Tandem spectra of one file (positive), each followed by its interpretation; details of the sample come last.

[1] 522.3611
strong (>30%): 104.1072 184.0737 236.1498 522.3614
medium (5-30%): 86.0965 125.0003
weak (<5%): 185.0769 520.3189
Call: Fragments with one fitting formula: 104.1072 C5H14NO+, 86.0965 C5H12N+. No formula scored well. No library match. RT 13.0 min.

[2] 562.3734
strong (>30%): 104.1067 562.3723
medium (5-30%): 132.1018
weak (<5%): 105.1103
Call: [M+H]+ of C32H51NO7; a weak lead is LDGCC 22:6, CCC=CCC=CCC=CCC=CCC=CCC=CCCC(=O)OCC(O)COC(OCC[N+](C)(C)C)C(=O)[O-] or something close to it. Confidence 0.66. RT 13.2 min.
Annotated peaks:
- 562.3723 C32H52NO7+ (precursor)
- 132.1018 C6H14NO2+
- 104.1067 C5H14NO+
Candidates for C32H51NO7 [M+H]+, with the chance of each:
- LDGCC 22:6, CCC=CCC=CCC=CCC=CCC=CCC=CCCC(=O)OCC(O)COC(OCC[N+](C)(C)C)C(=O)[O-] 66%
- CCC=CCC=CCC=CCC=CCC=CCC=CCCC(=O)OC(CO)COC(OCC[N+](C)(C)C)C(=O)[O-] (in silico) 3%
- other 31%

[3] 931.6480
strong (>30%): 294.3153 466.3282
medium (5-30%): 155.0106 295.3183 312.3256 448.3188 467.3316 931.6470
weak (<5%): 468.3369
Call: Tentative composition C46H97N2O12P2+. Confidence 0.80. RT 14.5 min.
Annotated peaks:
- 931.6470 C46H97N2O12P2+ (precursor)
- 466.3282 C23H49NO6P+
- 312.3256 C20H42NO+
- 294.3153 C20H40N+
- 155.0106 C3H8O5P+

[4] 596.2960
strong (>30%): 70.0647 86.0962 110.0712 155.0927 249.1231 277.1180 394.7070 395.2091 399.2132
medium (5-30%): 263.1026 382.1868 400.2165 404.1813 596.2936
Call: Fragments with one fitting formula: 86.0962 C5H12N+, 70.0647 C4H8N+. No formula scored well. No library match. RT 8.0 min.

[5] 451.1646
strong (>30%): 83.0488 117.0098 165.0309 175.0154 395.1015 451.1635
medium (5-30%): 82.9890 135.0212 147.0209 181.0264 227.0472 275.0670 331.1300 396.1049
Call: Tentative composition C19H33O8P2+. Confidence 0.61. RT 9.3 min.
Annotated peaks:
- 451.1635 C19H33O8P2+ (precursor)
- 395.1015 C15H25O8P2+ (C4H8 lost)
- 227.0472 C10H12O4P+
- 181.0264 C5H10O5P+
- 175.0154 C6H8O4P+
- 165.0309 C5H10O4P+
- 147.0209 C5H8O3P+
- 135.0212 C4H8O3P+
- 83.0488 C5H7O+
- 82.9890 H4O3P+

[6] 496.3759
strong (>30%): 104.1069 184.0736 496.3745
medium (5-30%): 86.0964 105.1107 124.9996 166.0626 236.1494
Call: Likely the lipid LPC O-17:0 (C25H54NO6P, [M+H]+). Confidence 0.79. RT 13.9 min.
Annotated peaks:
- 496.3745 C25H55NO6P+ (precursor)
- 166.0626 C5H13NO3P+
- 124.9996 C2H6O4P+
- 104.1069 C5H14NO+
- 86.0964 C5H12N+

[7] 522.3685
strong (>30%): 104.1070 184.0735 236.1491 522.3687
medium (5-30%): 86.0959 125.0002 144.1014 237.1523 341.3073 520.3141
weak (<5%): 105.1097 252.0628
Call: Fragments with one fitting formula: 104.1070 C5H14NO+, 86.0959 C5H12N+. No formula scored well. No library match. RT 13.3 min.

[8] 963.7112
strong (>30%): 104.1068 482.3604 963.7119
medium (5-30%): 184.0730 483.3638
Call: Tentative composition C48H105N2O12P2+. Confidence 0.89. RT 13.2 min.
Annotated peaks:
- 963.7119 C48H105N2O12P2+ (precursor)
- 104.1068 C5H14NO+

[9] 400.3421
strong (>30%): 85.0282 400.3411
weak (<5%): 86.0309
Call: Composition C23H46NO4+; not identified further. Confidence 1.00. RT 13.9 min.
Annotated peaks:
- 400.3411 C23H46NO4+ (precursor)
- 85.0282 C4H5O2+

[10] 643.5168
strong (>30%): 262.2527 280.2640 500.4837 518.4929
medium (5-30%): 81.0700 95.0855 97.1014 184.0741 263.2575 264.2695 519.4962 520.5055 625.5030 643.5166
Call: [M+H]+ of C36H71N2O5P; a weak lead is CCCCCCCCCC=CCCC=CC(O)C(COP(=O)(O)CCN)NC(=O)CCCCCCCCCCCCCCC or something close to it. Confidence 0.62. RT 14.2 min.
Annotated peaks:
- 643.5166 C36H72N2O5P+ (precursor)
- 625.5030 C36H70N2O4P+ (H2O lost)
- 520.5055 C34H66NO2+
- 518.4929 C34H64NO2+
- 500.4837 C34H62NO+
- 280.2640 C18H34NO+
- 262.2527 C18H32N+
- 97.1014 C7H13+
- 95.0855 C7H11+
- 81.0700 C6H9+
Candidates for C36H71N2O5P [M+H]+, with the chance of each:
- CCCCCCCCCC=CCCC=CC(O)C(COP(=O)(O)CCN)NC(=O)CCCCCCCCCCCCCCC 62%
- other 38%

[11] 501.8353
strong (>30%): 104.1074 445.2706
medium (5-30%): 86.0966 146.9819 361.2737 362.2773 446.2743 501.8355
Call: Fragments with one fitting formula: 104.1074 C5H14NO+, 86.0966 C5H12N+. No formula scored well. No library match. RT 13.1 min.

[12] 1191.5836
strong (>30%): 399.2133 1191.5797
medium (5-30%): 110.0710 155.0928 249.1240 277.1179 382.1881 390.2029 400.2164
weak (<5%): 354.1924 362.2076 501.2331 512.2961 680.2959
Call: Tentative composition C60H79N12O14+. Confidence 0.57. RT 8.0 min.
Annotated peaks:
- 1191.5797 C60H79N12O14+ (precursor)
- 354.1924 C19H24N5O2+
- 249.1240 C13H17N2O3+
- 155.0928 C6H11N4O+
- 110.0710 C5H8N3+

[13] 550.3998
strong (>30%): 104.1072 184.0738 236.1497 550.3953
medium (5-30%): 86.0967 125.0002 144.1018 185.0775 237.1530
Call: Fragments with one fitting formula: 144.1018 C7H14NO2+, 104.1072 C5H14NO+, 86.0967 C5H12N+. No formula scored well. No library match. RT 14.3 min.

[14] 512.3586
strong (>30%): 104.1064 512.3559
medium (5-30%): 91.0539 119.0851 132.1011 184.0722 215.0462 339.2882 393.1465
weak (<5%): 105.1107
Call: Tentative formulas, best first: C28H50NO7+ (score 0.69, explains 80%). Under C28H50NO7+: fragments: 339.2882 C21H39O3+, 132.1011 C6H14NO2+, 119.0851 C9H11+, 104.1064 C5H14NO+, 91.0539 C7H7+. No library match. RT 12.6 min.

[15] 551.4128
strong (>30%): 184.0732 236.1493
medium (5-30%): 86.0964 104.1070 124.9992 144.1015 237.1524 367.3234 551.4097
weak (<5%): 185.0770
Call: Fragments with one fitting formula: 144.1015 C7H14NO2+, 104.1070 C5H14NO+, 86.0964 C5H12N+. No formula scored well. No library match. RT 14.2 min.

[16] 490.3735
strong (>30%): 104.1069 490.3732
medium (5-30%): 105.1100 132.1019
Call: Likely LDGCC 16:0, CCCCCCCCCCCCCCCC(=O)OCC(O)COC(OCC[N+](C)(C)C)C(=O)[O-] or a close isomer (C26H51NO7, [M+H]+). Confidence 0.84. RT 13.9 min.
Annotated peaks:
- 490.3732 C26H52NO7+ (precursor)
- 132.1019 C6H14NO2+
- 104.1069 C5H14NO+
Candidates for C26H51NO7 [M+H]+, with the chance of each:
- LDGCC 16:0, CCCCCCCCCCCCCCCC(=O)OCC(O)COC(OCC[N+](C)(C)C)C(=O)[O-] 84%
- other 16%

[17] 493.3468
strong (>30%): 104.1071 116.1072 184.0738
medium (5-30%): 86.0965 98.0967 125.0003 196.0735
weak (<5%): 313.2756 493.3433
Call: Fragments with one fitting formula: 116.1072 C6H14NO+, 104.1071 C5H14NO+, 98.0967 C6H12N+, 86.0965 C5H12N+. No formula scored well. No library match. RT 13.0 min.

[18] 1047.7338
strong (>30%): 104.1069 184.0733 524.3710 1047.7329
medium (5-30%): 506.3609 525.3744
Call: Composition C52H109N2O14P2+; not identified further. RT 14.1 min.

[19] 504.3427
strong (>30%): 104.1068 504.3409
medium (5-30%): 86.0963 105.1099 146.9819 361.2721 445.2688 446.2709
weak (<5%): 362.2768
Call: A weak lead: LPC O-16:0, C24H52NO6P, [M+Na]+. Confidence 0.59. RT 13.3 min.
Annotated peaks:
- 504.3409 C24H52NNaO6P+ (precursor)
- 445.2688 C21H43NaO6P+ (C3H9N lost)
- 146.9819 C2H5NaO4P+
- 104.1068 C5H14NO+
- 86.0963 C5H12N+

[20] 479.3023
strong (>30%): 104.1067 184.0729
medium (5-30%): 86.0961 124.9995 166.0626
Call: Fragments with one fitting formula: 104.1067 C5H14NO+, 86.0961 C5H12N+. No formula scored well. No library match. RT 13.2 min.

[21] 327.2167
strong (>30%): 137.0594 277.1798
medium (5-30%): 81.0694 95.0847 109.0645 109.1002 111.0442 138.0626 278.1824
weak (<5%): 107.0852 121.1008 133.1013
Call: Tentative composition C18H31O5+. Confidence 0.52. RT 11.7 min.
Annotated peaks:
- 277.1798 C17H25O3+ (CH6O2 lost)
- 137.0594 C8H9O2+
- 133.1013 C10H13+
- 121.1008 C9H13+
- 111.0442 C6H7O2+
- 109.1002 C8H13+
- 109.0645 C7H9O+
- 107.0852 C8H11+
- 95.0847 C7H11+
- 81.0694 C6H9+
Candidates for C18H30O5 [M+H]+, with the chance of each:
- 11-(2-methoxy-3,4-dimethyl-5-oxofuran-2-yl)undecanoic acid, COC1(CCCCCCCCCCC(=O)O)OC(=O)C(C)=C1C 23%
- COC(=O)CCCCCCCCCCC1(O)OC(=O)C(C)=C1C 6%
- other 71%

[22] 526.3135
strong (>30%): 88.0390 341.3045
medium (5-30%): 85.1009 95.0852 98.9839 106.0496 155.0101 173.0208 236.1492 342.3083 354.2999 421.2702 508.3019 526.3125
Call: A weak lead: LPS 18:0, C24H48NO9P, [M+H]+. Confidence 0.67. RT 13.6 min.
Annotated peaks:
- 526.3125 C24H49NO9P+ (precursor)
- 508.3019 C24H47NO8P+ (H2O lost)
- 421.2702 C21H42O6P+
- 354.2999 C21H40NO3+
- 341.3045 C21H41O3+
- 236.1492 C10H22NO5+
- 173.0208 C3H10O6P+
- 155.0101 C3H8O5P+
- 106.0496 C3H8NO3+
- 98.9839 H4O4P+
- 95.0852 C7H11+
- 88.0390 C3H6NO2+
- 85.1009 C6H13+

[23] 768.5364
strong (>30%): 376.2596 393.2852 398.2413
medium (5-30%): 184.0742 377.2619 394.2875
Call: Tentatively CC(C)(C)C(=O)Nc1cc(NC(=O)C(C)(C)C)cc(NC(=O)C(C)(C)C)c1 (C21H33N3O3, [2M+NH4]+). This ion alone may not settle the call. Confidence 0.63. RT 10.4 min.
Annotated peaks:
- 393.2852 C21H37N4O3+
- 376.2596 C21H34N3O3+

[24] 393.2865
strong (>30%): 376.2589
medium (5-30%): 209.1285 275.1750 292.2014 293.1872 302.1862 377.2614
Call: Tentatively CC(C)(C)C(=O)Nc1cc(NC(=O)C(C)(C)C)cc(NC(=O)C(C)(C)C)c1 (C21H33N3O3, [M+NH4]+). Confidence 0.67. RT 10.5 min.
Annotated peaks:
- 376.2589 C21H34N3O3+ (NH3 lost)
- 302.1862 C19H26O3+•
- 293.1872 C19H23N3+•
- 292.2014 C16H26N3O2+
- 275.1750 C16H23N2O2+
- 209.1285 C11H17N2O2+
Candidates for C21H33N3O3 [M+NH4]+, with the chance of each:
- CC(C)(C)C(=O)Nc1cc(NC(=O)C(C)(C)C)cc(NC(=O)C(C)(C)C)c1 67%
- N-[3,5-bis(2-methylbutanoylamino)phenyl]-2-methylbutanamide, CCC(C)C(=O)Nc1cc(NC(=O)C(C)CC)cc(NC(=O)C(C)CC)c1 5%
- other 28%

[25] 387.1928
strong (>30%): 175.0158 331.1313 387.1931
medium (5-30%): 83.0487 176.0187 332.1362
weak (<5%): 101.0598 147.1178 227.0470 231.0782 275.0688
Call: Tentative composition C19H32O6P+. Confidence 0.66. RT 11.0 min.
Annotated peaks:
- 387.1931 C19H32O6P+ (precursor)
- 331.1313 C15H24O6P+ (C4H8 lost)
- 275.0688 C11H16O6P+
- 231.0782 C10H16O4P+
- 227.0470 C10H12O4P+
- 175.0158 C6H8O4P+
- 101.0598 C5H9O2+
- 83.0487 C5H7O+
Candidates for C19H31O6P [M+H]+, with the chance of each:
- CC(C)(C)c1ccc(OP2(=O)OCC(CO)(CO)CO2)c(C(C)(C)C)c1 (in silico) 18%
- other 82%

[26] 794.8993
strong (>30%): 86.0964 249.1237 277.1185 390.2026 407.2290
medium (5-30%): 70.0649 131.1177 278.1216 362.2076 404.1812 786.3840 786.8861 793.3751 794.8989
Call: Fragments with one fitting formula: 131.1177 C6H15N2O+, 86.0964 C5H12N+, 70.0649 C4H8N+. No formula scored well. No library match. RT 9.5 min.

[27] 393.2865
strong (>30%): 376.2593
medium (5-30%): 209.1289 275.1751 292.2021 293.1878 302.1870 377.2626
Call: Tentatively CC(C)(C)C(=O)Nc1cc(NC(=O)C(C)(C)C)cc(NC(=O)C(C)(C)C)c1 (C21H33N3O3, [M+NH4]+). Confidence 0.67. RT 9.8 min.
Annotated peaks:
- 376.2593 C21H34N3O3+ (NH3 lost)
- 302.1870 C19H26O3+•
- 292.2021 C16H26N3O2+
- 275.1751 C16H23N2O2+
- 209.1289 C11H17N2O2+
Candidates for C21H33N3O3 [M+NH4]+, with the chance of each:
- CC(C)(C)C(=O)Nc1cc(NC(=O)C(C)(C)C)cc(NC(=O)C(C)(C)C)c1 67%
- N-[3,5-bis(2-methylbutanoylamino)phenyl]-2-methylbutanamide, CCC(C)C(=O)Nc1cc(NC(=O)C(C)CC)cc(NC(=O)C(C)CC)c1 5%
- other 28%

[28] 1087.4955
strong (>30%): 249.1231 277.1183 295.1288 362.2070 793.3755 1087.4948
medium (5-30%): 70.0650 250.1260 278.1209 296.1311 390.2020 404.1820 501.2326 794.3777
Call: Fragments with one fitting formula: 70.0650 C4H8N+. No formula scored well. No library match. RT 7.9 min.

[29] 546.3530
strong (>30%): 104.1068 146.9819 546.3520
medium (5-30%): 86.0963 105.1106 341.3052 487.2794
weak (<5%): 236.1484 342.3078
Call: Likely formula C26H54NO7P ([M+Na]+, ion C26H54NNaO7P+). Class: Glycerophospholipids. Confidence 0.97. RT 14.1 min.
Annotated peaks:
- 546.3520 C26H54NNaO7P+ (precursor)
- 487.2794 C23H45NaO7P+ (C3H9N lost)
- 341.3052 C21H41O3+
- 146.9819 C2H5NaO4P+
- 104.1068 C5H14NO+
- 86.0963 C5H12N+

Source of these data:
Species: Orbicella faveolata
Acquired on: impact II
Preparation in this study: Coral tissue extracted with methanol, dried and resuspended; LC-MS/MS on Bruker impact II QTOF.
Treatment: amoxicillin and epoxy
Time: Winter
Material: coral tissue extract
Setting: ECA
Health: healthy (SCTLD absent)
Project: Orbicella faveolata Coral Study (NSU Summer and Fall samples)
